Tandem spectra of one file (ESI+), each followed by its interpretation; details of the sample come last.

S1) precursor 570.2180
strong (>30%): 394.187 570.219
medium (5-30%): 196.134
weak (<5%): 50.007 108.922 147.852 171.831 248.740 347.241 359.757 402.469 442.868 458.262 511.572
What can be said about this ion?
Ion formula probably C26H36NO13+. A better scan would help confirm this. Energy setting: 20.
Peak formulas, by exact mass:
  570.219: C26H36NO13+ precursor
  394.187: C20H28NO7+ loss of C6H8O6
  196.134: C11H18NO2+

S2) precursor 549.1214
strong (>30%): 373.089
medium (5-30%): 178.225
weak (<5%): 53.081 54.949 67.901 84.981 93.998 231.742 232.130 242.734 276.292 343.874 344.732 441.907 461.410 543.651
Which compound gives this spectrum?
Neutral losses: C6H8O6 to 373.089. Formula candidates: C29H25O9S+ (37% of fragment height). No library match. Energy setting: 20.

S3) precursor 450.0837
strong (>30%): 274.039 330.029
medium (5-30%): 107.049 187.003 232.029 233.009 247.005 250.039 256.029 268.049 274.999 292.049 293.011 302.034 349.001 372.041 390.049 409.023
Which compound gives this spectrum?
Neutral losses: C8H13NO5 to 247.005. Fragments with one fitting formula: 107.049 C7H7O+. Formula: undetermined. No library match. Energy setting: 25.

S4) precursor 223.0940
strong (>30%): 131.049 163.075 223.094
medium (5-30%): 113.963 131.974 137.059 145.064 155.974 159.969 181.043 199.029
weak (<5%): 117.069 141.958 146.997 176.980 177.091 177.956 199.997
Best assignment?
Ion formula probably C10H16NaO4+. Possibly formed in the source. Energy setting: 25.
Peak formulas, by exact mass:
  223.094: C10H16NaO4+ precursor
  163.075: C10H11O2+ loss of H5NaO2
  145.064: C10H9O+ loss of H7NaO3
  137.059: C8H9O2+ loss of C2H7NaO2
  131.049: C9H7O+ loss of CH9NaO3
  117.069: C9H9+ loss of CH7NaO4

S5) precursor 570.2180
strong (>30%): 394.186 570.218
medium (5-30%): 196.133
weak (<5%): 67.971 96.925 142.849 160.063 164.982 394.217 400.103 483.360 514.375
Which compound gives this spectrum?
Ion formula probably C26H36NO13+. A better scan would help confirm this. Energy setting: 20.
Peak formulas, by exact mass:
  570.218: C26H36NO13+ precursor
  394.186: C20H28NO7+ loss of C6H8O6
  196.133: C11H18NO2+

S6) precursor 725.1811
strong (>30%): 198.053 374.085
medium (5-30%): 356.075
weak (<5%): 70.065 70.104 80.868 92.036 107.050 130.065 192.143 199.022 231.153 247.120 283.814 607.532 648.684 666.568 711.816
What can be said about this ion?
Ion formula probably C32H34N2NaO16+. Energy setting: 20.
Peak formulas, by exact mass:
  374.085: C16H17NNaO8+
  356.075: C16H15NNaO7+
  198.053: C10H9NNaO2+

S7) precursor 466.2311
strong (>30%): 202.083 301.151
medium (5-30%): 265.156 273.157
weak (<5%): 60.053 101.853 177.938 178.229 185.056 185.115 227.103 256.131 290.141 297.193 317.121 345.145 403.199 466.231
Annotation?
Ion C21H32N5O7+, likely [M+H]+ of C21H31N5O7; structure open. A better scan would help confirm this. Energy setting: 20.
Possible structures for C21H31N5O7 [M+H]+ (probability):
  CC(C)C(NC(=O)C(CC(N)=O)NC(=O)C(N)CO)C(=O)NC(Cc1ccccc1)C(=O)O (in silico): 16%
  not listed: 84%
Peak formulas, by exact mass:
  466.231: C21H32N5O7+ precursor
  403.199: C20H27N4O5+ loss of CH5NO2
  345.145: C18H21N2O5+ loss of C3H11N3O2
  301.151: C12H21N4O5+ loss of C9H11NO2
  273.157: C11H21N4O4+ loss of C10H11NO3
  265.156: C14H21N2O3+
  202.083: C7H12N3O4+

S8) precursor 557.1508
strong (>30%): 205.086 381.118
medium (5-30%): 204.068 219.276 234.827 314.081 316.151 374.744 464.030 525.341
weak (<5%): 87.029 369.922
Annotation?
Ion formula probably C24H29O15+. Energy setting: 20.
Peak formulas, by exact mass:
  381.118: C18H21O9+ loss of C6H8O6
  205.086: C12H13O3+

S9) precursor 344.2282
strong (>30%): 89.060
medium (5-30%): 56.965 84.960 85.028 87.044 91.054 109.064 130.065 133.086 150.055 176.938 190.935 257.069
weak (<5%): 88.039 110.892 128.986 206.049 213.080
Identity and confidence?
Tentatively heptaethylene glycol, OCCOCCOCCOCCOCCOCCOCCO (C14H30O8, [M+NH4]+). Likely class: Organooxygen compounds. Energy setting: 60.
Possible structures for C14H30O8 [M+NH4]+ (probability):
  heptaethylene glycol, OCCOCCOCCOCCOCCOCCOCCO: 66%
  not listed: 34%
Peak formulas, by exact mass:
  150.055: C8H8NO2+ loss of C6H26O6
  133.086: C6H13O3+
  109.064: C7H9O+
  91.054: C7H7+
  89.060: C4H9O2+
  87.044: C4H7O2+
  85.028: C4H5O2+

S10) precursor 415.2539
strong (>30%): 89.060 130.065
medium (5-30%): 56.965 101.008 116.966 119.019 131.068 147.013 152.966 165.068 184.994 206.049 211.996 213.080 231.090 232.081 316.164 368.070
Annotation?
Ion formula probably C18H39O10+. Much of the strong signal is not assigned to this ion. Energy setting: 60.

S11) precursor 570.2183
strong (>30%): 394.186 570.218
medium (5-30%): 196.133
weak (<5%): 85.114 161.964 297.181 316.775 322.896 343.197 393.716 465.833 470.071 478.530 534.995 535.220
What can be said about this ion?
Ion formula probably C26H36NO13+. A better scan would help confirm this. Energy setting: 20.
Peak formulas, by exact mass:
  570.218: C26H36NO13+ precursor
  394.186: C20H28NO7+ loss of C6H8O6
  196.133: C11H18NO2+

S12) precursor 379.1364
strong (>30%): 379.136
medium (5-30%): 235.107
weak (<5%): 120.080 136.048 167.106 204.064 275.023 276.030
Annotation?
Formula: undetermined. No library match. Energy setting: 25.

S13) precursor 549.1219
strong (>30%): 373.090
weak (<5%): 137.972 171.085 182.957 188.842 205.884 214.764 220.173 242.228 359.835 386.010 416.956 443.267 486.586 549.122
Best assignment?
Ion formula probably C23H26NaO14+. Energy setting: 20.
Peak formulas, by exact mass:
  549.122: C23H26NaO14+ precursor
  373.090: C17H18NaO8+ loss of C6H8O6

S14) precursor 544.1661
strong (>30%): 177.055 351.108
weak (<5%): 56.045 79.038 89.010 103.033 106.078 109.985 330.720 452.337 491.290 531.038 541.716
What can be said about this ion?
Formula candidates: C23H30NO14+ (61% of fragment height). Top candidate: [M+NH4]+ of C23H26O14. Under C23H30NO14+: fragment formulas: 351.108 C17H19O8+, 177.055 C10H9O3+. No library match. Energy setting: 20.

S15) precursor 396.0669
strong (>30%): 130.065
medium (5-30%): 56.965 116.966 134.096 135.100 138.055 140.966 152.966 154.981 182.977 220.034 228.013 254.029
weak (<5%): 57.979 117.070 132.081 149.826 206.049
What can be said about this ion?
Fragments with one fitting formula: 138.055 C7H8NO2+, 134.096 C9H12N+, 130.065 C9H8N+. Formula candidates: C20H16ClN3O2P+ (72% of fragment height). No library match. Energy setting: 60.

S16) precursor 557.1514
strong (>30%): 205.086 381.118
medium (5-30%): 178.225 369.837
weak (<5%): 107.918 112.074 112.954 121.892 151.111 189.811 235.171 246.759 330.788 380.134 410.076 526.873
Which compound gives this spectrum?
Ion formula probably C24H29O15+. Energy setting: 20.
Peak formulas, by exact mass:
  381.118: C18H21O9+ loss of C6H8O6
  205.086: C12H13O3+

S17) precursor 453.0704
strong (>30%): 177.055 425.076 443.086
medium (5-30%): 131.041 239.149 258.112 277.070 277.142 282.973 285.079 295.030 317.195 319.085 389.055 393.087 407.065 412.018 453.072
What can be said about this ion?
Neutral losses: CO to 425.076, CH2O2 to 407.065. Formula: undetermined. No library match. Energy setting: 20.

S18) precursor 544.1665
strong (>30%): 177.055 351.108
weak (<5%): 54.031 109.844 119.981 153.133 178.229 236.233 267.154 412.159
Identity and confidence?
Formula candidates: C23H30NO14+ (63% of fragment height). Top candidate: [M+NH4]+ of C23H26O14. Under C23H30NO14+: main product ions: 351.108 C17H19O8+, 177.055 C10H9O3+. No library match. Energy setting: 20.

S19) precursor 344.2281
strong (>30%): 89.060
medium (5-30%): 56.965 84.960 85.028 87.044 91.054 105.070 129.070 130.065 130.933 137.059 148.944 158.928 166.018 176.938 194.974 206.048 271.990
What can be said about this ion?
Ion formula probably C14H34NO8+. Energy setting: 60.
Peak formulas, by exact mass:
  137.059: C8H9O2+
  129.070: C10H9+
  105.070: C8H9+
  91.054: C7H7+
  89.060: C4H9O2+
  87.044: C4H7O2+
  85.028: C4H5O2+

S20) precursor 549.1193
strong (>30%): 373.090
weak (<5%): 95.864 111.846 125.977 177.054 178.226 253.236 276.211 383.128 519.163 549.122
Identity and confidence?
Formula candidates: C27H26NaO9S+ (61% of fragment height). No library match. Energy setting: 20.

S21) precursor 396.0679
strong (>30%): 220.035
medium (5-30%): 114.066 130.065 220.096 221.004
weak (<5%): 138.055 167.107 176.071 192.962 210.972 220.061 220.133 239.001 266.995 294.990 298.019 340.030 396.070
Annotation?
Neutral losses: C6H8O6 to 220.035. Fragments with one fitting formula: 130.065 C9H8N+, 114.066 C4H8N3O+. Formula: undetermined. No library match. Energy setting: 20.

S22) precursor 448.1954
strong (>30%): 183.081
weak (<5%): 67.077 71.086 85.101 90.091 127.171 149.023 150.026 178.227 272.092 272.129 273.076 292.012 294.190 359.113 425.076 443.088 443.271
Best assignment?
Ion formula probably C23H30NO8+. Energy setting: 20.
Peak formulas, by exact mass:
  272.129: C16H18NO3+ loss of C7H12O5
  183.081: C13H11O+

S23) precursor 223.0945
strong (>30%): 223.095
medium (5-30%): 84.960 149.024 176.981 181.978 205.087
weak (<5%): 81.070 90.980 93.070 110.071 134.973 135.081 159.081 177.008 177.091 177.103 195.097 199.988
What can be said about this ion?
Ion formula probably C10H16NaO4+. Possibly formed in the source. Energy setting: 25.

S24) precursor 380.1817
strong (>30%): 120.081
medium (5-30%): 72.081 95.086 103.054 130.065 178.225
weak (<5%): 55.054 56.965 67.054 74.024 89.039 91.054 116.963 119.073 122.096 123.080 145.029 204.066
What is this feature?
Ion C18H26N3O6+, likely [M+H]+ of C18H25N3O6; structure open. A better scan would help confirm this. Energy setting: 60.
Possible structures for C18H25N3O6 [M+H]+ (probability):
  Phe-Asp-Val, CC(C)C(NC(=O)C(CC(=O)O)NC(=O)C(N)Cc1ccccc1)C(=O)O: 6%
  Asp-Phe-Val, CC(C)C(NC(=O)C(Cc1ccccc1)NC(=O)C(N)CC(=O)O)C(=O)O: 4%
  Val-Phe-Asp, CC(C)C(N)C(=O)NC(Cc1ccccc1)C(=O)NC(CC(=O)O)C(=O)O: 3%
  CC(C)C(NC(=O)C(Cc1ccccc1)NC(=O)C(CO)NC=O)C(=O)O (in silico): 3%
  not listed: 84%
Peak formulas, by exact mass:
  130.065: C9H8N+
  120.081: C8H10N+
  103.054: C8H7+
  95.086: C7H11+
  74.024: C2H4NO2+
  72.081: C4H10N+

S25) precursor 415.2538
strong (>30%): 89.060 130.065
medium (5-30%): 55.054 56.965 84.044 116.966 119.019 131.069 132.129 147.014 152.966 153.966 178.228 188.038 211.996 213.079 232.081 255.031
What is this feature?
Ion formula probably C18H39O10+. Much of the strong signal is not assigned to this ion. Energy setting: 60.

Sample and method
Study organism: Homo sapiens
Study: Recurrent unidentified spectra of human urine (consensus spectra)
